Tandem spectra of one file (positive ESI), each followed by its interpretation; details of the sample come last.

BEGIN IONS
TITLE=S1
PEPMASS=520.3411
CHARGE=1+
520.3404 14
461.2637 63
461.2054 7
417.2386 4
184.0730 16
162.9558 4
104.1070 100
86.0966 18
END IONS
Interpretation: Likely formula C24H52NO7P ([M+Na]+, ion C24H52NNaO7P+). Class: Glycerophospholipids. Estimated probability 0.98. Retention 276 s.
Peaks:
  520.3404 = C24H52NNaO7P+ precursor
  461.2637 = C21H43NaO7P+ loss of C3H9N
  417.2386 = C19H39NaO6P+
  104.1070 = C5H14NO+
  86.0966 = C5H12N+
Chance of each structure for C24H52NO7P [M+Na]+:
  17% 1-O-(1-hydroxyhexadecyl)-glycero-3-phosphocholine, CCCCCCCCCCCCCCCC(O)OCC(O)COP(=O)([O-])OCC[N+](C)(C)C
  5% CCCCCCCCCCCCCCCCOOCC(O)COP(=O)([O-])OCC[N+](C)(C)C
  78% not listed

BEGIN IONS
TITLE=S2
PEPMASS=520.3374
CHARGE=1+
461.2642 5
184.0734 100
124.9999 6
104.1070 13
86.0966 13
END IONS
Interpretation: Likely formula C26H50NO7P ([M+H]+, ion C26H51NO7P+). Class: Glycerophospholipids. Estimated probability 0.95. Retention 277 s.
Peaks:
  461.2642 = C23H42O7P+ loss of C3H9N
  124.9999 = C2H6O4P+
  104.1070 = C5H14NO+
  86.0966 = C5H12N+

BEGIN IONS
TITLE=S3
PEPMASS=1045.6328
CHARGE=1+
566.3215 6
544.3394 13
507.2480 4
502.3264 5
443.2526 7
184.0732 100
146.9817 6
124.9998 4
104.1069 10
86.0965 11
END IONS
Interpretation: Low-mass fragments fit 104.1069 C5H14NO+, 86.0965 C5H12N+. Formula: undetermined. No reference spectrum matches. Retention 279 s.

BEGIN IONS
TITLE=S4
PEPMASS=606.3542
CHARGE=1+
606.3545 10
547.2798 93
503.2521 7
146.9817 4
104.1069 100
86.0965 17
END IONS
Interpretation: A weak lead: LPC 23:5, C31H54NO7P, [M+Na]+. Estimated probability 0.52. Retention 280 s.
Peaks:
  606.3545 = C31H54NNaO7P+ precursor
  547.2798 = C28H45NaO7P+ loss of C3H9N
  503.2521 = C26H41NaO6P+
  146.9817 = C2H5NaO4P+
  104.1069 = C5H14NO+
  86.0965 = C5H12N+

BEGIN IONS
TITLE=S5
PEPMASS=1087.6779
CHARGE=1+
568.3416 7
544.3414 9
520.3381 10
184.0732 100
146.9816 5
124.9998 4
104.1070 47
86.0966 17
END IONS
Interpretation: Ion formula probably C56H101N2O14P2+. Estimated probability 0.59. Retention 282 s.
Peaks:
  124.9998 = C2H6O4P+
  104.1070 = C5H14NO+
  86.0966 = C5H12N+

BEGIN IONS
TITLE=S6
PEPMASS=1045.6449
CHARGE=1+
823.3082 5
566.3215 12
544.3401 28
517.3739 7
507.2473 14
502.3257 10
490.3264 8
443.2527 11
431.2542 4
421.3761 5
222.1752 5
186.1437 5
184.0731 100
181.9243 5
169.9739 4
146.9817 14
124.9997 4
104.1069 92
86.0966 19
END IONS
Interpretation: Low-mass fragments fit 104.1069 C5H14NO+, 86.0966 C5H12N+. Often a marker: 104.1069 (choline); isomers are possible. Formula: undetermined. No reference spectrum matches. Retention 282 s.

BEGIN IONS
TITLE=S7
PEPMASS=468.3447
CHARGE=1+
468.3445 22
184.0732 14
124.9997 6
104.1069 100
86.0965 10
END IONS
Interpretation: Probably LPC O-15:0, C23H50NO6P, as [M+H]+. Estimated probability 0.83. Retention 283 s.
Peaks:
  468.3445 = C23H51NO6P+ precursor
  124.9997 = C2H6O4P+
  104.1069 = C5H14NO+
  86.0965 = C5H12N+

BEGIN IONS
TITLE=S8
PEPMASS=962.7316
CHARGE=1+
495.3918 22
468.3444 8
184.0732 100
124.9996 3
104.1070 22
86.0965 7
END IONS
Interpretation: Low-mass fragments fit 104.1070 C5H14NO+, 86.0965 C5H12N+. Often a marker: 104.1070 (choline); isomers are possible. Formula: undetermined. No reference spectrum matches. Retention 284 s.

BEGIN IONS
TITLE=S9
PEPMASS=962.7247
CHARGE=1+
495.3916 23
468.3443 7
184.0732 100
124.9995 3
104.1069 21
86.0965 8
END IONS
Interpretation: Low-mass fragments fit 104.1069 C5H14NO+, 86.0965 C5H12N+. Often a marker: 104.1069 (choline); isomers are possible. Formula: undetermined. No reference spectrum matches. Retention 284 s.

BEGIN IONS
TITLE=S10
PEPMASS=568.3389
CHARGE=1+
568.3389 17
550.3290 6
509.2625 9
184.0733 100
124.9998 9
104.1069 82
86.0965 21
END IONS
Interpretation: A weak lead: LPC 22:6, C30H50NO7P, [M+H]+. Estimated probability 0.55. Retention 286 s.
Peaks:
  568.3389 = C30H51NO7P+ precursor
  550.3290 = C30H49NO6P+ loss of H2O
  124.9998 = C2H6O4P+
  104.1069 = C5H14NO+
  86.0965 = C5H12N+

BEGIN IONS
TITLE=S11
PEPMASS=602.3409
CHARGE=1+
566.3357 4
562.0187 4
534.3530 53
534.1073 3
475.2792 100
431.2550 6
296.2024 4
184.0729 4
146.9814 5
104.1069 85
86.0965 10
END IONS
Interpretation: Low-mass fragments fit 104.1069 C5H14NO+, 86.0965 C5H12N+. Often a marker: 104.1069 (choline); isomers are possible. Formula: undetermined. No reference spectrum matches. Retention 291 s.

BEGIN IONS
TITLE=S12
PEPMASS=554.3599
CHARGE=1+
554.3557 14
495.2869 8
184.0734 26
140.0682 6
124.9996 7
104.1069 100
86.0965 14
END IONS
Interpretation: Ion formula probably C30H53NO6P+. Estimated probability 0.79. Retention 292 s.
Peaks:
  554.3557 = C30H53NO6P+ precursor
  495.2869 = C27H44O6P+ loss of C3H9N
  124.9996 = C2H6O4P+
  104.1069 = C5H14NO+
  86.0965 = C5H12N+

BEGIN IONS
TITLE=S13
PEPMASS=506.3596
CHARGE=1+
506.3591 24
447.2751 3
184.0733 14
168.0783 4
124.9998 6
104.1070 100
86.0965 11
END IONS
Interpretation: Probably LPC O-18:2, C26H52NO6P, as [M+H]+. Estimated probability 0.78. Retention 295 s.
Peaks:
  506.3591 = C26H53NO6P+ precursor
  168.0783 = C5H15NO3P+
  124.9998 = C2H6O4P+
  104.1070 = C5H14NO+
  86.0965 = C5H12N+

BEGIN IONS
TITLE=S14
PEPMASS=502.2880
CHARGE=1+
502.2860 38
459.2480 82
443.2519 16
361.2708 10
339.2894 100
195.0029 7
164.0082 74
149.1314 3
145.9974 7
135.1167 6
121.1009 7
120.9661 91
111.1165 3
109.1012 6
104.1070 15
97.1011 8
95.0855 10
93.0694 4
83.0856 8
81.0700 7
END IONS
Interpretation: Likely formula C23H46NO7P ([M+Na]+, ion C23H46NNaO7P+). Estimated probability 0.99. Retention 295 s.
Peaks:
  502.2860 = C23H46NNaO7P+ precursor
  459.2480 = C21H41NaO7P+ loss of C2H5N
  443.2519 = C21H41NaO6P+ loss of C2H5NO
  361.2708 = C21H38NaO3+
  339.2894 = C21H39O3+
  195.0029 = C3H9NaO6P+
  164.0082 = C2H8NNaO4P+
  145.9974 = C2H6NNaO3P+
  135.1167 = C10H15+
  121.1009 = C9H13+
  109.1012 = C8H13+
  104.1070 = C5H14NO+
  97.1011 = C7H13+
  95.0855 = C7H11+
  83.0856 = C6H11+
  81.0700 = C6H9+

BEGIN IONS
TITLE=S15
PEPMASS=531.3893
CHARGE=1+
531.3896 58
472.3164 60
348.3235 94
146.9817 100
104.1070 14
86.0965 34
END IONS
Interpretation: Likely formula C26H57N2O5P ([M+Na]+, ion C26H57N2NaO5P+). Estimated probability 0.81. Retention 296 s.
Peaks:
  531.3896 = C26H57N2NaO5P+ precursor
  472.3164 = C23H48NNaO5P+ loss of C3H9N
  348.3235 = C21H43NNaO+
  146.9817 = C2H5NaO4P+
  104.1070 = C5H14NO+
  86.0965 = C5H12N+

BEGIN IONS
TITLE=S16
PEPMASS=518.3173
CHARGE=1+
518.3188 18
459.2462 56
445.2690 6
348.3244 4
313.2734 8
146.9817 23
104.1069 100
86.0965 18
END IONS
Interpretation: Probably LPC 16:0, C24H50NO7P, as [M+Na]+. Estimated probability 0.72. Retention 297 s.
Peaks:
  518.3188 = C24H50NNaO7P+ precursor
  459.2462 = C21H41NaO7P+ loss of C3H9N
  313.2734 = C19H37O3+
  146.9817 = C2H5NaO4P+
  104.1069 = C5H14NO+
  86.0965 = C5H12N+

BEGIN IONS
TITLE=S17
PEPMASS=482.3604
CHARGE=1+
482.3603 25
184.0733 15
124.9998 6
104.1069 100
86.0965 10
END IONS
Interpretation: Probably LPC O-16:0, C24H52NO6P, as [M+H]+. Estimated probability 0.84. Retention 297 s.
Peaks:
  482.3603 = C24H53NO6P+ precursor
  124.9998 = C2H6O4P+
  104.1069 = C5H14NO+
  86.0965 = C5H12N+

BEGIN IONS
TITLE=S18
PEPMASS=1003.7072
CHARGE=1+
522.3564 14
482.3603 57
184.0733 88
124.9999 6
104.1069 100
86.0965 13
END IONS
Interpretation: Ion formula probably C48H106N2NaO13P2+. This ion alone may not settle the call. Estimated probability 0.66. Retention 297 s.
Peaks:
  104.1069 = C5H14NO+
  86.0965 = C5H12N+

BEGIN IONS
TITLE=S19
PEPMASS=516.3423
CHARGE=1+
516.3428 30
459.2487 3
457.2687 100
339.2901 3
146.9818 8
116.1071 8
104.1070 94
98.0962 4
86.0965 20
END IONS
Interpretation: Likely formula C25H52NO6P ([M+Na]+, ion C25H52NNaO6P+). Class: Glycerophospholipids. Estimated probability 0.98. Retention 298 s.
Peaks:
  516.3428 = C25H52NNaO6P+ precursor
  457.2687 = C22H43NaO6P+ loss of C3H9N
  146.9818 = C2H5NaO4P+
  116.1071 = C6H14NO+
  104.1070 = C5H14NO+
  86.0965 = C5H12N+

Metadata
Sample origin: Tunicata
MS platform: 6545 Q-TOF LC/MS
Preparation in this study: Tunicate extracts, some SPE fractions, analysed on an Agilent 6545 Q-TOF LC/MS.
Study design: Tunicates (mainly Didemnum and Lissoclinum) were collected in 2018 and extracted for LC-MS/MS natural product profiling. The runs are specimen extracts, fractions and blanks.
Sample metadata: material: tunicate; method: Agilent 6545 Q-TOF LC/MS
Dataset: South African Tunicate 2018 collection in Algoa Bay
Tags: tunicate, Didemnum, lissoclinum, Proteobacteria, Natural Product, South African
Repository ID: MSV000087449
